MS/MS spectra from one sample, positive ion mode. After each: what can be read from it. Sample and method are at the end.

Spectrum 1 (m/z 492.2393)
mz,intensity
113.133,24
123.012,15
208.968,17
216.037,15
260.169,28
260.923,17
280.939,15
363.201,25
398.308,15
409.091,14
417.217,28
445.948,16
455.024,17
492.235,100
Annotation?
Composition C21H38N3O8S+; not identified further. A better scan would help confirm this. Elutes at 5.8 min.

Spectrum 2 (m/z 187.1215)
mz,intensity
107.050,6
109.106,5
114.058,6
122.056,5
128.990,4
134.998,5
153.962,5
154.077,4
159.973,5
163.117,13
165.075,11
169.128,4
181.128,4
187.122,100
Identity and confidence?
Ion formula probably C10H16N2Na+. This ion alone may not settle the call. Elutes at 5.9 min.

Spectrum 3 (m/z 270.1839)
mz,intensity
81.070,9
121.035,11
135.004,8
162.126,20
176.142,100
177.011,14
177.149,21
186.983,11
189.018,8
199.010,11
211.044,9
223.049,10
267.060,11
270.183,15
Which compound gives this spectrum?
Ion formula probably C18H24NO+. A better scan would help confirm this. Elutes at 5.9 min.
Annotated peaks: 81.070 C6H9+; 176.142 C12H18N+ (loss of C6H6O); 270.183 C18H24NO+ (precursor)

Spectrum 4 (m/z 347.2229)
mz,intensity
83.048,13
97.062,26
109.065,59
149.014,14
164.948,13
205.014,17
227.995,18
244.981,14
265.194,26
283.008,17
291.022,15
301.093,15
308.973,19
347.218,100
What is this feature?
Ion formula probably C21H31O4+. Much of the strong signal is not assigned to this ion. Elutes at 6.1 min.

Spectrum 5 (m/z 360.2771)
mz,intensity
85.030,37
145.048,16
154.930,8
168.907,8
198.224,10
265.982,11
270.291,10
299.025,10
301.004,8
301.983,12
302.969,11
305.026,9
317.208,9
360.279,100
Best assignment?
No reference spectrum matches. Formula: undetermined. Losses from the precursor: C6H10O5 to 198.224. Elutes at 6.2 min.

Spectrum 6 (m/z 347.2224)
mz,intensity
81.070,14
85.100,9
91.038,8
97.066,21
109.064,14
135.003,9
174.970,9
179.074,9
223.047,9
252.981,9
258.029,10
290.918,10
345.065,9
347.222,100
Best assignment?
Composition C21H31O4+; not identified further. Elutes at 6.2 min.

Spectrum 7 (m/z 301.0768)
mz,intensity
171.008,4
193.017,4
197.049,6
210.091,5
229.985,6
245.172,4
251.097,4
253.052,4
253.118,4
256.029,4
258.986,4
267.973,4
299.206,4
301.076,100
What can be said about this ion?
Ion formula probably C18H15NaOP+. This ion alone may not settle the call. Elutes at 6.2 min.

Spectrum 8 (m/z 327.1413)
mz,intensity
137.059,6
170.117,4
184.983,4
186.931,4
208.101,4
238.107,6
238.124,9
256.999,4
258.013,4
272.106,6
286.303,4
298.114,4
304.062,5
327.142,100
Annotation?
Ion formula probably C14H24NaO7+. This ion alone may not settle the call. Elutes at 6.4 min.

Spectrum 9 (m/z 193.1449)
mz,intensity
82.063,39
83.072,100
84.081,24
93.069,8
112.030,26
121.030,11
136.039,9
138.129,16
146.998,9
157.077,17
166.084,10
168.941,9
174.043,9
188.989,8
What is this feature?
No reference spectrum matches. Formula: undetermined. By mass alone: 84.081 C5H10N+. Commonly read as 84.081 (lysine or pipecolate immonium), though other structures fit. Elutes at 6.5 min.

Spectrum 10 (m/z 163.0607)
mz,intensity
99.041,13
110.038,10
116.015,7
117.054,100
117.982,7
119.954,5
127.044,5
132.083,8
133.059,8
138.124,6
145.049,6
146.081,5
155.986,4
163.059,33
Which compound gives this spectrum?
Ion formula probably C6H11O5+. This ion alone may not settle the call. Elutes at 6.6 min.
Annotated peaks: 117.054 C5H9O3+ (loss of CH2O2); 145.049 C6H9O4+ (loss of H2O); 163.059 C6H11O5+ (precursor)

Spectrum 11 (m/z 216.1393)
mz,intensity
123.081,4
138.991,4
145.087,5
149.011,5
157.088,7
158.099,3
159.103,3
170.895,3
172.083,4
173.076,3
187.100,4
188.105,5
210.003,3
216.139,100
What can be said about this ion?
Ion formula probably C14H18NO+. Elutes at 6.7 min.

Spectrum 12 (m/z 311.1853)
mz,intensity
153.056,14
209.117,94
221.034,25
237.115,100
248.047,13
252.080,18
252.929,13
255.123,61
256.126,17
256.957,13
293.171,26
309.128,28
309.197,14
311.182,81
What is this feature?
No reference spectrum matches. Formula: undetermined. Losses from the precursor: C4H8 to 255.123. Elutes at 6.8 min.

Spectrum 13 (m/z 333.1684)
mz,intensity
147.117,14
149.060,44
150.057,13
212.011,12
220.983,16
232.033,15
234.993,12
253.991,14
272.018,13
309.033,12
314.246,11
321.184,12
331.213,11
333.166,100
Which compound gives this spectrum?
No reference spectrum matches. Formula: undetermined. By mass alone: 147.117 C11H15+. Elutes at 6.8 min.

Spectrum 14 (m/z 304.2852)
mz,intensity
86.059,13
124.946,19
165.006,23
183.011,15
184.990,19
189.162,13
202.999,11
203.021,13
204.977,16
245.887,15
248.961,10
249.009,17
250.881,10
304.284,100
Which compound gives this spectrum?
Ion formula probably C17H38NO3+. A better scan would help confirm this. Much of the strong signal is not assigned to this ion. Elutes at 6.8 min.

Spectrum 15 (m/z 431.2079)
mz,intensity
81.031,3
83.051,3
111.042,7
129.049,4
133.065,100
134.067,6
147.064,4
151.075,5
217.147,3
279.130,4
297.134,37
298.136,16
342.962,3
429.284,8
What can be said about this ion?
Ion formula probably C24H31O7+. A better scan would help confirm this. Elutes at 6.9 min.
Annotated peaks: 133.065 C9H9O+; 151.075 C9H11O2+; 297.134 C15H21O6+

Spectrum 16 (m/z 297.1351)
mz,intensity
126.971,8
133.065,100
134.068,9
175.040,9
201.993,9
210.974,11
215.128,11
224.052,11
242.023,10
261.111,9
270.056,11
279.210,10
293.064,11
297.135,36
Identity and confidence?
Ion formula probably C15H21O6+. Possibly formed in the source. Elutes at 6.9 min.
Annotated peaks: 133.065 C9H9O+; 215.128 C11H19O4+ (loss of C4H2O2); 261.111 C15H17O4+ (loss of 2 H2O); 297.135 C15H21O6+ (precursor)

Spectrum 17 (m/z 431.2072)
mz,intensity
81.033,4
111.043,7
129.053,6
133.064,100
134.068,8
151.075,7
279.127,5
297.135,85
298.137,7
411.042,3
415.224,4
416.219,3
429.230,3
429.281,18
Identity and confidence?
Ion formula probably C24H31O7+. A better scan would help confirm this. Elutes at 6.9 min.

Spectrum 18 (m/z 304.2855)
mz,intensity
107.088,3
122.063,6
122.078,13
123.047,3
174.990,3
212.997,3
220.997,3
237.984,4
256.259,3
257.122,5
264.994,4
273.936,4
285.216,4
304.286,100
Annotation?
Ion formula probably C17H38NO3+. A better scan would help confirm this. Elutes at 6.9 min.

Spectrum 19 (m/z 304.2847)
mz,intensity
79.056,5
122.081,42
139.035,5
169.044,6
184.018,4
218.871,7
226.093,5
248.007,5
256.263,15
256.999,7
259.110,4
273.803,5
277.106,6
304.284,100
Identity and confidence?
Ion formula probably C17H38NO3+. Elutes at 7.0 min.

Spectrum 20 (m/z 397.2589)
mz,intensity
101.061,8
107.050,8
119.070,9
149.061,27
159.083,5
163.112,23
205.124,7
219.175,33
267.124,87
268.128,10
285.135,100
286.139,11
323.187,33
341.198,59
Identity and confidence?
Composition C22H37O6+; not identified further. Elutes at 7.0 min.

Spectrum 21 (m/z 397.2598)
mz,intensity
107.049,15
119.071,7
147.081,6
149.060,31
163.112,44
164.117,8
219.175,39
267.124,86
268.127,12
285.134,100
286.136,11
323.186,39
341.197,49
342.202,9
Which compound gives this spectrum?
[M+H]+ of C22H36O6; a weak lead is CC(C)(C)c1cc(CCC(=O)OCC(CO)(CO)CO)cc(C(C)(C)C)c1O or something close to it. Class: Fatty Acyls. Elutes at 7.0 min.
Ranked candidates for C22H36O6 [M+H]+: 45% CC(C)(C)c1cc(CCC(=O)OCC(CO)(CO)CO)cc(C(C)(C)C)c1O; 55% something else
Annotated peaks: 107.049 C7H7O+; 119.071 C5H11O3+; 149.060 C9H9O2+; 163.112 C11H15O+; 219.175 C15H23O+; 285.134 C14H21O6+; 323.186 C18H27O5+ (loss of C4H10O); 341.197 C18H29O6+ (loss of C4H8)

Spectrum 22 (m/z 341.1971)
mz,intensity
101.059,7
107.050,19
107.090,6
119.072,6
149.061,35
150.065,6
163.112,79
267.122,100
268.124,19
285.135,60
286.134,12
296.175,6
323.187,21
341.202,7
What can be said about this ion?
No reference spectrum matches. Formula candidates: C19H25N4O2+ (57% of fragment height). Top candidate: [M+H]+ of C19H24N4O2. If C19H25N4O2+: main product ions: 323.187 C19H23N4O+, 296.175 C18H22N3O+, 285.135 C15H17N4O2+, 267.122 C15H15N4O+, 163.112 C11H15O+, 101.059 C5H9O2+. Elutes at 7.0 min.

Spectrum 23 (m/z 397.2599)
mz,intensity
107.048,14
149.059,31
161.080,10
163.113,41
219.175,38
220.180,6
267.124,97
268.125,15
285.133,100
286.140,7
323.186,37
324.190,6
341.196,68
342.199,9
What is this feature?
[M+H]+ of C22H36O6; a weak lead is CC(C)(C)c1cc(CCC(=O)OCC(CO)(CO)CO)cc(C(C)(C)C)c1O or something close to it. Elutes at 7.0 min.
Ranked candidates for C22H36O6 [M+H]+: 45% CC(C)(C)c1cc(CCC(=O)OCC(CO)(CO)CO)cc(C(C)(C)C)c1O; 55% something else
Annotated peaks: 107.048 C7H7O+; 149.059 C9H9O2+; 161.080 C7H13O4+; 219.175 C15H23O+; 285.133 C14H21O6+; 323.186 C18H27O5+ (loss of C4H10O); 341.196 C18H29O6+ (loss of C4H8)

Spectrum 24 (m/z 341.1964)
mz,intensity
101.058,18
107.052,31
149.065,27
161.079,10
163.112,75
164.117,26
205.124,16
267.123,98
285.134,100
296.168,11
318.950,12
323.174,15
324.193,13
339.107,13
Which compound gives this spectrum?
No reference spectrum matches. Formula: undetermined. Losses from the precursor: C4H8 to 285.134. By mass alone: 163.112 C11H15O+. Elutes at 7.0 min.

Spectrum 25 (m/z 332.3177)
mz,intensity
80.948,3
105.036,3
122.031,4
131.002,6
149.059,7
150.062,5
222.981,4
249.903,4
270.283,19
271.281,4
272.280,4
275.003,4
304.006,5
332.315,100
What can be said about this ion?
Ion formula probably C19H42NO3+. A better scan would help confirm this. Elutes at 7.1 min.

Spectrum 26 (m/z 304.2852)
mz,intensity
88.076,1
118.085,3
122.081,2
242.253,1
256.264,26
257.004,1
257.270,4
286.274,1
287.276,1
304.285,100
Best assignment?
[M+H]+ of C17H37NO3; a weak lead is N,N-bis(2-hydroxyethyl)tridecan-1-amine oxide, CCCCCCCCCCCCC[N+]([O-])(CCO)CCO or something close to it. Elutes at 7.1 min.
Ranked candidates for C17H37NO3 [M+H]+: 40% N,N-bis(2-hydroxyethyl)tridecan-1-amine oxide, CCCCCCCCCCCCC[N+]([O-])(CCO)CCO; 60% something else
Annotated peaks: 118.085 C5H12NO2+; 122.081 C4H12NO3+; 256.264 C16H34NO+ (loss of CH4O2); 286.274 C17H36NO2+ (loss of H2O); 304.285 C17H38NO3+ (precursor)

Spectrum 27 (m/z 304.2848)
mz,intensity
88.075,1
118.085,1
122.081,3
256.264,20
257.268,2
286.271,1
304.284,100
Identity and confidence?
[M+H]+ of C17H37NO3; a weak lead is N,N-bis(2-hydroxyethyl)tridecan-1-amine oxide, CCCCCCCCCCCCC[N+]([O-])(CCO)CCO or something close to it. Elutes at 7.1 min.
Ranked candidates for C17H37NO3 [M+H]+: 40% N,N-bis(2-hydroxyethyl)tridecan-1-amine oxide, CCCCCCCCCCCCC[N+]([O-])(CCO)CCO; 60% something else
Annotated peaks: 118.085 C5H12NO2+; 122.081 C4H12NO3+; 256.264 C16H34NO+ (loss of CH4O2); 304.284 C17H38NO3+ (precursor)

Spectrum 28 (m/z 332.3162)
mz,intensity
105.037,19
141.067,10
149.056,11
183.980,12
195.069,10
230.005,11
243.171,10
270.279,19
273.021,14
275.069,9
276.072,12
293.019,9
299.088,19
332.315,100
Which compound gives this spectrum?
Ion formula probably C19H42NO3+. Elutes at 7.1 min.

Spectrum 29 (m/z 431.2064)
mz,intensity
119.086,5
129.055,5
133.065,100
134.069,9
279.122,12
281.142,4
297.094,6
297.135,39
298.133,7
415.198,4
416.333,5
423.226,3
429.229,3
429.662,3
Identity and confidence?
Ion formula probably C24H31O7+. A better scan would help confirm this. Elutes at 7.1 min.
Annotated peaks: 119.086 C9H11+; 129.055 C6H9O3+; 133.065 C9H9O+; 279.122 C15H19O5+

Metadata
Organism or sample type: Mus musculus
Instrument: maXis
Preparation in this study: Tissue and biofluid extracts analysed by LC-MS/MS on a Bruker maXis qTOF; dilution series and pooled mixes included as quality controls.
Material: fetal liver
Treatment: poly I:C, Streptococcus
Dataset: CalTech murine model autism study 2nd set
